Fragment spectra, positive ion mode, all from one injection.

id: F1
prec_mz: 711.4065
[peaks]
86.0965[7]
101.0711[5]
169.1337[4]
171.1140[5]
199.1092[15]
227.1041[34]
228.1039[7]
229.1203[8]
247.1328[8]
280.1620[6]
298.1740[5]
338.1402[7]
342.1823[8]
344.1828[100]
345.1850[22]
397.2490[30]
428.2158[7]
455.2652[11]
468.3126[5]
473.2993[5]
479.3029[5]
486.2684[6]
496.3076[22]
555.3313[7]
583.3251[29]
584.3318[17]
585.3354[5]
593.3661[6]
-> By mass alone: 101.0711 C4H9N2O+, 86.0965 C5H12N+. Formula: undetermined. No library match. Eluted at 3.4 min.

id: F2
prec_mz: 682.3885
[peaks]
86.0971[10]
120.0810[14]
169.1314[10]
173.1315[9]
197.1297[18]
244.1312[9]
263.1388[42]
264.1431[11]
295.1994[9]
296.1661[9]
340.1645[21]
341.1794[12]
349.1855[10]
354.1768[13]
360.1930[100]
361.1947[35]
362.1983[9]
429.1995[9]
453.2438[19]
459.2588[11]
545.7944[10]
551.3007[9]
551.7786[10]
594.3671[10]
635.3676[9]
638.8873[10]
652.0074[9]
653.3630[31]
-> By mass alone: 120.0810 C8H10N+, 86.0971 C5H12N+. Formula: undetermined. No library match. Eluted at 3.4 min.

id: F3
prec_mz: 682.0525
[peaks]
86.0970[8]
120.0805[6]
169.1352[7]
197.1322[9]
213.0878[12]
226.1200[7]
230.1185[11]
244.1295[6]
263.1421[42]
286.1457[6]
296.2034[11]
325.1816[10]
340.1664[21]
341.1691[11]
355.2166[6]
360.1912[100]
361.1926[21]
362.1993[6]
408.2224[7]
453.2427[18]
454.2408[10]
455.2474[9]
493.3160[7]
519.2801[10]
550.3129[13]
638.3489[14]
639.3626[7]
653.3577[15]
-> By mass alone: 120.0805 C8H10N+, 86.0970 C5H12N+. Formula: undetermined. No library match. Eluted at 3.5 min.

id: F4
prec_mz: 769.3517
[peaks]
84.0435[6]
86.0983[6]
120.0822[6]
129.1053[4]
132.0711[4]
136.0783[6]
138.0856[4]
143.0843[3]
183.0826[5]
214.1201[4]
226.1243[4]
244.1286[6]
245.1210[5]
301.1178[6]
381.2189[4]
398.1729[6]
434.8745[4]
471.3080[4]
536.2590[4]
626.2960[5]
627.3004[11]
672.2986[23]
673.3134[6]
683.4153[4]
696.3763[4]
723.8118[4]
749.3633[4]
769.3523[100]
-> C39H50N6NaO9+; most likely C39H50N6O9 as [M+Na]+. No structure assigned. Another ion of the same compound would help confirm this. Eluted at 3.5 min.
Peak formulas, by exact mass: 84.0435 C4H6NO+; 214.1201 C12H17NNaO+; 244.1286 C10H18N3O4+; 769.3523 C39H50N6NaO9+ (precursor)

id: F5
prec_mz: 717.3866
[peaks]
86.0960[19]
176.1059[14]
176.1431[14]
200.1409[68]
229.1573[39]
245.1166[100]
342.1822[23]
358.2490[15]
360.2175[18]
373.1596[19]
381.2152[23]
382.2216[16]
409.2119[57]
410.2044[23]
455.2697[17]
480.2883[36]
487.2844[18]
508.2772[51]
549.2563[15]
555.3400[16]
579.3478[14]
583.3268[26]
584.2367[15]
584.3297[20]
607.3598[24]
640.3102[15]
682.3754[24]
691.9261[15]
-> By mass alone: 86.0960 C5H12N+. Commonly read as 86.0960 (leucine or isoleucine immonium), though other structures fit. Formula: undetermined. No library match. Eluted at 3.6 min.

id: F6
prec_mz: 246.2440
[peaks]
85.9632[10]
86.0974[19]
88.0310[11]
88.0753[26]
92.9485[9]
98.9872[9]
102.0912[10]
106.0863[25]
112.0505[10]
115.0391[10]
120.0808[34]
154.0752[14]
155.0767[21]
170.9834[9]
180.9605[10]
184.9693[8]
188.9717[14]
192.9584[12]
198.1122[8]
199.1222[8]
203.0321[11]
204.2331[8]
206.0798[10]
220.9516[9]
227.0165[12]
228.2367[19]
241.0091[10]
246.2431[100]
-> Composition C14H32NO2+; not identified further. A better scan would help confirm this. Eluted at 3.6 min.

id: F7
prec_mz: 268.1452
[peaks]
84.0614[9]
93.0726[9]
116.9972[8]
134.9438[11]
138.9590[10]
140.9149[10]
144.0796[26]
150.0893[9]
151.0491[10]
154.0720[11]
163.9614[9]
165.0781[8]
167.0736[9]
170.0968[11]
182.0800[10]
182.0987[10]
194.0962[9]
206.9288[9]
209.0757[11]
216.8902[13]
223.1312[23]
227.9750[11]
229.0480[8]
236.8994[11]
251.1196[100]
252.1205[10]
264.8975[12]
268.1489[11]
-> Best ion formula, uncertain: C16H18N3O+. A better scan would help confirm this. Some main peaks are unassigned, so the spectrum may be mixed. Eluted at 3.8 min.

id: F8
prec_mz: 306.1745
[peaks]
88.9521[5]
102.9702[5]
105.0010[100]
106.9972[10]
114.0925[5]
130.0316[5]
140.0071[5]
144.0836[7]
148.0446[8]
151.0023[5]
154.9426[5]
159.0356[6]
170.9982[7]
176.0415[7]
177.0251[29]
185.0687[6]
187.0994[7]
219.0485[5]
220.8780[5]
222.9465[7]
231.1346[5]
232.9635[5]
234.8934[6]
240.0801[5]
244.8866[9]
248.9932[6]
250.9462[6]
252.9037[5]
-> Best ion formula, uncertain: C14H28NO4S+. A better scan would help confirm this. Eluted at 3.9 min.
Peak formulas, by exact mass: 105.0010 C3H5O2S+; 130.0316 C5H8NOS+; 144.0836 C7H14NS+

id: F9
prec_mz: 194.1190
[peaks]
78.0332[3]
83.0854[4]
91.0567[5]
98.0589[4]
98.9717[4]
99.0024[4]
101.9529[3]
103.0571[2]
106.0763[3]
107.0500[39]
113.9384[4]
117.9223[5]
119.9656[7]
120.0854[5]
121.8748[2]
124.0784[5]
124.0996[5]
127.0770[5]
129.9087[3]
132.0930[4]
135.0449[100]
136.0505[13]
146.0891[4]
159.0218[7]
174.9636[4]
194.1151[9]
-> Composition C11H16NO2+; not identified further. A better scan would help confirm this. Eluted at 4.0 min.
Peak formulas, by exact mass: 83.0854 C6H11+; 107.0500 C7H7O+; 135.0449 C8H7O2+

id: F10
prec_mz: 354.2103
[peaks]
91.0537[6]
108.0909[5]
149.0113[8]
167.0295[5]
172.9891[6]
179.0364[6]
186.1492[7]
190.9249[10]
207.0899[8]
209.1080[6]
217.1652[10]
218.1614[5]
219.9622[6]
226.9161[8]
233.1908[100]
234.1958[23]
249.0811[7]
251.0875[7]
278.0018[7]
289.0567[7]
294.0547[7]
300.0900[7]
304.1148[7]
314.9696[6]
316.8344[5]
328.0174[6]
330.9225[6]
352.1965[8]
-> Best ion formula, uncertain: C19H32NO3S+. Eluted at 4.1 min.
Peak formulas, by exact mass: 91.0537 C7H7+; 186.1492 C10H20NO2+; 233.1908 C16H25O+

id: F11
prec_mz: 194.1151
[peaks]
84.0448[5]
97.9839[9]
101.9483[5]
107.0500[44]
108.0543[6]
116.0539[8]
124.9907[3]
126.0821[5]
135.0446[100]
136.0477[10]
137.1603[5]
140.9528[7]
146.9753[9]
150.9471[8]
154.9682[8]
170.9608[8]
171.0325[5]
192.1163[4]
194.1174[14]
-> By mass alone: 84.0448 C4H6NO+. Formula: undetermined. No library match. Eluted at 4.3 min.

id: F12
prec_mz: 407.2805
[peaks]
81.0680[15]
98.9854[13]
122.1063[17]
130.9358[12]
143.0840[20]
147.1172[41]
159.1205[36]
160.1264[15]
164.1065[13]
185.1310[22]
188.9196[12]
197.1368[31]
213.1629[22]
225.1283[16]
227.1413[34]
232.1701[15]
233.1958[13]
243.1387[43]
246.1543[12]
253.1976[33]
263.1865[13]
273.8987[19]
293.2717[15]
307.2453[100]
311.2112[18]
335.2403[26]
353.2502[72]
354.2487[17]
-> Composition C24H39O5+; not identified further. Some main peaks are unassigned, so the spectrum may be mixed. Eluted at 4.4 min.

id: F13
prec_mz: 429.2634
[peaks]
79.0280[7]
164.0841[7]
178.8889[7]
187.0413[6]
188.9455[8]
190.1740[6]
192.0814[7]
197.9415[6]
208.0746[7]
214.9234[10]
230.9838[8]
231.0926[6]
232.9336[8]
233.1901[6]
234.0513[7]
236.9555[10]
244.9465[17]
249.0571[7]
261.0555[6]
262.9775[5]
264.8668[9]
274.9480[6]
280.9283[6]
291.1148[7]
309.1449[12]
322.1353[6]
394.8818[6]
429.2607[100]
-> Best ion formula, uncertain: C24H38NaO5+. A better scan would help confirm this. Eluted at 4.4 min.

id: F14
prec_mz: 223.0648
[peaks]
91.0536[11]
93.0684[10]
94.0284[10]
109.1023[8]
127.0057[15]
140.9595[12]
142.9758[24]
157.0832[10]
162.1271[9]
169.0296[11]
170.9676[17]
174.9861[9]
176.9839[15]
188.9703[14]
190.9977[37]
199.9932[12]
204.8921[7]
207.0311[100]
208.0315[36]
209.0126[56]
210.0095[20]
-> Best ion formula, uncertain: C9H19S3+. A better scan would help confirm this. Some main peaks are unassigned, so the spectrum may be mixed. Eluted at 4.5 min.

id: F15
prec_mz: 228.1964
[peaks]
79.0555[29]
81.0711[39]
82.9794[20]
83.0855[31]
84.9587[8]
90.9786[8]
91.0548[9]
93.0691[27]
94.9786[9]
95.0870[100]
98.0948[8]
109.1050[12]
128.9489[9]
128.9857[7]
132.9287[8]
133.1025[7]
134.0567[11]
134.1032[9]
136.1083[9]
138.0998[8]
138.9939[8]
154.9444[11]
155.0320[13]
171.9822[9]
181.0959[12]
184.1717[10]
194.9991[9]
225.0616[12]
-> Best ion formula, uncertain: C13H26NO2+. Eluted at 4.5 min.

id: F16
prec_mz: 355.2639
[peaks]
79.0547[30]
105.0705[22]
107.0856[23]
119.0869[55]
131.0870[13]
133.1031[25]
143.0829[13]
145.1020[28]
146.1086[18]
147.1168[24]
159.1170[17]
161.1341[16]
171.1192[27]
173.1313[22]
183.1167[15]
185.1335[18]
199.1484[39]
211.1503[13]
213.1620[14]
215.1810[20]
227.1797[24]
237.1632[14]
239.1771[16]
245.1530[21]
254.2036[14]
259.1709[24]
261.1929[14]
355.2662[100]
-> By mass alone: 159.1170 C12H15+, 147.1168 C11H15+, 145.1020 C11H13+, 107.0856 C8H11+, 105.0705 C8H9+, 79.0547 C6H7+. Formula: undetermined. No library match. Eluted at 4.8 min.

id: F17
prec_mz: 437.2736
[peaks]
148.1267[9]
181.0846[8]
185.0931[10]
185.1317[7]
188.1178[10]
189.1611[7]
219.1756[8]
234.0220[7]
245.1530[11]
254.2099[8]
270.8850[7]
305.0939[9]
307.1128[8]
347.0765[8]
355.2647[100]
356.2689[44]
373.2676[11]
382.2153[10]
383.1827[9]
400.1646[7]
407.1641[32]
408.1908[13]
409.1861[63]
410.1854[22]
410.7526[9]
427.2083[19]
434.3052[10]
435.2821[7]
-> Best ion formula, uncertain: C25H41O4S+. A better scan would help confirm this. Eluted at 4.9 min.

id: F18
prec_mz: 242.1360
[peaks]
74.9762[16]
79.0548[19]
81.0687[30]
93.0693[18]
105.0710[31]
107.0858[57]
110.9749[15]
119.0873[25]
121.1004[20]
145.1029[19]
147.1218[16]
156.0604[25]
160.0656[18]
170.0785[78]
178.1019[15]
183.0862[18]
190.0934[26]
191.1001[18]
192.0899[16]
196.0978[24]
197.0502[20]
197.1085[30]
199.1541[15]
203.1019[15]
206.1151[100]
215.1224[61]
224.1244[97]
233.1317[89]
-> Mass differences fit H2O to 224.1244, 2 H2O to 206.1151. By mass alone: 121.1004 C9H13+. Formula: undetermined. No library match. Eluted at 4.9 min.

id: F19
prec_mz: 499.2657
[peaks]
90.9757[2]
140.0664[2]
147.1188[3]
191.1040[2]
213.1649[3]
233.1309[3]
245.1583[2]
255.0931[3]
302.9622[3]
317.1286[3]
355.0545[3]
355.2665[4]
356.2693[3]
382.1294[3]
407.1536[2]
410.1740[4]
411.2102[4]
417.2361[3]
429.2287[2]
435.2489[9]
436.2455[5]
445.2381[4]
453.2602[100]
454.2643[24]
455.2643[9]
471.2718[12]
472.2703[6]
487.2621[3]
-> Best ion formula, uncertain: C27H40NaO7+. A better scan would help confirm this. Eluted at 4.9 min.
Peak formulas, by exact mass: 435.2489 C26H36NaO4+; 453.2602 C26H38NaO5+; 471.2718 C26H40NaO6+

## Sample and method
Source: Prevotella oralis
Acquired on: maXis
Study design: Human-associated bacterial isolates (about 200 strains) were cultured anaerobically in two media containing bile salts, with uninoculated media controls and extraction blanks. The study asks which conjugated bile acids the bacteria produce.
This injection: time: 72 h anaerobic incubation; medium: reinforced clostridial medium with bile salts; extract: methanol; method: polar C18 reverse phase, positive ESI, maXis Q-ToF; material: bacterial culture; strain: Prevotella oralis HGA0225
Study: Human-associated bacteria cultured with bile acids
